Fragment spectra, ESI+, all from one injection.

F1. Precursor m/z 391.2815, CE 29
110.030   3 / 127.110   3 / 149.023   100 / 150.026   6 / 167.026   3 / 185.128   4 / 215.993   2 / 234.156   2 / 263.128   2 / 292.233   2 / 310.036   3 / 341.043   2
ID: Best ion formula, uncertain: C24H39O4+. Likely class: Benzene and substituted derivatives. Retention 881 s.
Peak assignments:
149.023 = C8H5O3+
Structure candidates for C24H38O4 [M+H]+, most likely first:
Dioctyl Phthalate, CCCCCCCCOC(=O)c1ccccc1C(=O)OCCCCCCCC, p=0.06
Diisooctyl phthalate, CC(C)CCCCCOC(=O)c1ccccc1C(=O)OCCCCCC(C)C, p=0.03
Di-n-2-propylpentylphthalate, CCCC(CCC)COC(=O)c1ccccc1C(=O)OCC(CCC)CCC, p=0.03
something else, p=0.88

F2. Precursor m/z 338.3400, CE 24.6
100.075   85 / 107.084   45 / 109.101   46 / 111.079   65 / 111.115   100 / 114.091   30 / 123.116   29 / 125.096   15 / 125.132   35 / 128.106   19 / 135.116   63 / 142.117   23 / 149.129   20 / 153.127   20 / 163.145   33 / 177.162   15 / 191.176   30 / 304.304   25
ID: Composition C22H44NO+; not identified further. A better scan would help confirm this. Retention 887 s.
Peak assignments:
100.075 = C5H10NO+
109.101 = C8H13+
111.079 = C7H11O+
114.091 = C6H12NO+
123.116 = C9H15+
125.096 = C8H13O+
125.132 = C9H17+
128.106 = C7H14NO+
135.116 = C10H15+
153.127 = C10H17O+
177.162 = C13H21+

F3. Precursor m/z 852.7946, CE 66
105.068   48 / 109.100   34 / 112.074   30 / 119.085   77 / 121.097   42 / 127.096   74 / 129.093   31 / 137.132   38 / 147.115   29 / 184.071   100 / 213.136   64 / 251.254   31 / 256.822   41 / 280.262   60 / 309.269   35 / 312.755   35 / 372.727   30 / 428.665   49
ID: Small ions: 137.132 C10H17+, 127.096 C5H11N4+, 121.097 C4H13N2O2+, 119.085 C9H11+, 109.100 C8H13+. No formula scored well. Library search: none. Retention 888 s.

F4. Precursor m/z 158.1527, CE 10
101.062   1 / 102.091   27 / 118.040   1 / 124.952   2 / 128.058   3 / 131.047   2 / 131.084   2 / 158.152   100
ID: Best ion formula, uncertain: C9H20NO+. Retention 876 s.
Peak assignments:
102.091 = C5H12NO+
158.152 = precursor

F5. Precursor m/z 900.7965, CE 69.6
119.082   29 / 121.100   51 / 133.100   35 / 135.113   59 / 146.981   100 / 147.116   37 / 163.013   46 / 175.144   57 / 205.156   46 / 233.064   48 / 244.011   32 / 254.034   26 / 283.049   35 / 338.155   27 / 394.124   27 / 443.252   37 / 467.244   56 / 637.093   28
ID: Best ion formula, uncertain: C57H106NO6+. Much of the strong signal is not assigned to this ion. Retention 878 s.

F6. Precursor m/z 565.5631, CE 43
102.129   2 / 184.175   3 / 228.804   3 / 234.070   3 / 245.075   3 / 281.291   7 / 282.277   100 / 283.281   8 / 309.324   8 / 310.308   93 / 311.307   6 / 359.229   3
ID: Best ion formula, uncertain: C36H73N2O2+. The call may need more than this one scan. Retention 887 s.
Peak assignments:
282.277 = C18H36NO+
309.324 = C20H41N2+
310.308 = C20H40NO+
Structure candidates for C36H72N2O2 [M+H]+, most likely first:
N-[2-(hexadecanoylamino)ethyl]octadecanamide, CCCCCCCCCCCCCCCCCC(=O)NCCNC(=O)CCCCCCCCCCCCCCC, p=0.11
CCCCCCCCCCCCCCCC(=O)NCCN(CC)C(=O)CCCCCCCCCCCCCCC (in silico), p=0.05
something else, p=0.84

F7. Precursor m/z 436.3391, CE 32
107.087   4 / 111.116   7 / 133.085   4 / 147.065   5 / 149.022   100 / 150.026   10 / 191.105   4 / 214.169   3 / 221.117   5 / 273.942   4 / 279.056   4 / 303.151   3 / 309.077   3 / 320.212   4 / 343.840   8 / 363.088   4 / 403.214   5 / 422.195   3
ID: Best ion formula, uncertain: C26H46NO4+. Retention 884 s.
Peak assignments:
111.116 = C8H15+
147.065 = C6H11O4+
149.022 = C8H5O3+
221.117 = C13H17O3+

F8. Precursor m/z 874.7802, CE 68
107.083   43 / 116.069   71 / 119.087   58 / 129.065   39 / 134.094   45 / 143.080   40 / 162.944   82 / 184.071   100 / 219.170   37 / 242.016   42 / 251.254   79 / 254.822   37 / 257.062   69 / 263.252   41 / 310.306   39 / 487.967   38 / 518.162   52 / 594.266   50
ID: Small ions: 143.080 C6H11N2O2+, 129.065 C5H9N2O2+. No formula scored well. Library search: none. Retention 880 s.

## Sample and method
Organism: Homo sapiens
Acquired on: Agilent 6550 QTOF
This injection: material: follicular fluid; clinical group: unexplained infertility; method: RPLC positive mode; fertility status: UI; sample source: Follicular fluid
Dataset: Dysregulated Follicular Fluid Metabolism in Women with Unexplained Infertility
